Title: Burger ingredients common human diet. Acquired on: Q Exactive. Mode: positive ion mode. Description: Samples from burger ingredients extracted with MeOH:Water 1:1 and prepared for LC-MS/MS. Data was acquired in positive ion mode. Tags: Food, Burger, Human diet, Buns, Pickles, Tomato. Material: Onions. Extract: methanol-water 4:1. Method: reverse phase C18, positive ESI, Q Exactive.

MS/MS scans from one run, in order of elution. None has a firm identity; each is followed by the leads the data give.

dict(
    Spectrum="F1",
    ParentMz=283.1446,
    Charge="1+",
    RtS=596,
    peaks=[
    (95.0858, 10, "C7H11+ (C10H8N2O2 lost)"),
    (96.0809, 100, "C6H10N+ (C11H9NO2 lost)"),
    (108.0808, 12, "C7H10N+ (C10H9NO2 lost)"),
    (110.0964, 12, "C7H12N+ (C10H7NO2 lost)"),
    (130.0654, 65, "C9H8N+ (C8H11NO2 lost)"),
    (144.0809, 16, "C10H10N+ (C7H9NO2 lost)"),
    (146.0602, 72, "C9H8NO+ (C8H11NO lost)"),
    (154.0868, 22, "C8H12NO2+ (C9H7N lost)"),
    (188.0708, 98, "C11H10NO2+ (C6H9N lost)"),
    (283.1446, 84, "C17H19N2O2+ (precursor)")
]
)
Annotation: C17H19N2O2+; most likely C17H18N2O2 as [M+H]+. No structure assigned.
Possible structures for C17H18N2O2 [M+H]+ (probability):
2-(2,5-dimethylpyrrol-1-yl)-3-(1H-indol-3-yl)propanoic acid, Cc1ccc(C)n1C(Cc1c[nH]c2ccccc12)C(=O)O (0.48)
2-(3,4-dimethylpyrrol-1-yl)-3-(1H-indol-3-yl)propanoic acid, Cc1cn(C(Cc2c[nH]c3ccccc23)C(=O)O)cc1C (0.05)
not listed (0.47)

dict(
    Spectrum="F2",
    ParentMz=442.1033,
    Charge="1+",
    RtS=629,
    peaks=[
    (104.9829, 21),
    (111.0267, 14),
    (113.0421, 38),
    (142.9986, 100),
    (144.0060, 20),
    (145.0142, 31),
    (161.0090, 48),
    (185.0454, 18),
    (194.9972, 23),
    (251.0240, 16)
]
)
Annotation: Formula: undetermined. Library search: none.

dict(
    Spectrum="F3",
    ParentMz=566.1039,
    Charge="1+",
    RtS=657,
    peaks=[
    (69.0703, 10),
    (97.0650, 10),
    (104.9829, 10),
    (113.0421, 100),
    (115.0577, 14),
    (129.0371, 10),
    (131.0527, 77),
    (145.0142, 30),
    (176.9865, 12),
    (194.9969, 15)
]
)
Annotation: Fragments with one fitting formula: 97.0650 C6H9O+, 69.0703 C5H9+. Formula: undetermined. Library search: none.

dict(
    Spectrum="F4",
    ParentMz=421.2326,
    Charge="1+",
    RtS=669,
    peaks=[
    (69.0703, 31, "C5H9+"),
    (113.0421, 11),
    (129.0371, 6),
    (136.9550, 8),
    (146.9821, 33, "C2H5NaO4P+"),
    (161.0091, 10),
    (203.0446, 9, "C6H13NaO4P+"),
    (221.0551, 16, "C6H15NaO5P+"),
    (321.1443, 29, "C12H27NaO6P+ (C6H12O lost)"),
    (421.2331, 100, "C18H39NaO7P+ (precursor)")
]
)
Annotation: [M+Na]+ of C18H39O7P, probably Tri(butoxyethyl)phosphate, CCCCOCCOP(=O)(OCCOCCCC)OCCOCCCC.
Possible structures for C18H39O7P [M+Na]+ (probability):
Tri(butoxyethyl)phosphate, CCCCOCCOP(=O)(OCCOCCCC)OCCOCCCC (0.82)
tris[2-(2-methylpropoxy)ethyl] phosphate, CC(C)COCCOP(=O)(OCCOCC(C)C)OCCOCC(C)C (0.05)
not listed (0.13)

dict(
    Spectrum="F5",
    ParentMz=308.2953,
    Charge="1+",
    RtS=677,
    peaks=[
    (67.0548, 32, "C5H7+"),
    (69.0702, 39, "C5H9+"),
    (81.0702, 80, "C6H9+"),
    (83.0857, 47, "C6H11+"),
    (95.0857, 100, "C7H11+"),
    (97.1014, 37, "C7H13+"),
    (109.1015, 60, "C8H13+ (C12H25NO lost)"),
    (123.1171, 29, "C9H15+ (C11H23NO lost)"),
    (273.2581, 30, "C20H33+ (H2O + NH3 lost)"),
    (291.2690, 42, "C20H35O+ (NH3 lost)")
]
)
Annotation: Tentatively the lipid FA 20:2 amide (C20H37NO, [M+H]+).

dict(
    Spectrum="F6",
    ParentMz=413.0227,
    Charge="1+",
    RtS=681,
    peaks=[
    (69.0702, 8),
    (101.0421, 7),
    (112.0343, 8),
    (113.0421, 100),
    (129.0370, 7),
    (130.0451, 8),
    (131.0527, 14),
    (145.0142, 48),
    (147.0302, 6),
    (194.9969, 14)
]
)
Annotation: Candidate ion formulas, none certain: C14H13N4O7S2+ 0.56. The first would be C14H12N4O7S2 as [M+H]+. If C14H13N4O7S2+: assigned ions: 129.0370 C6H9OS+, 113.0421 C6H9S+. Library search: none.
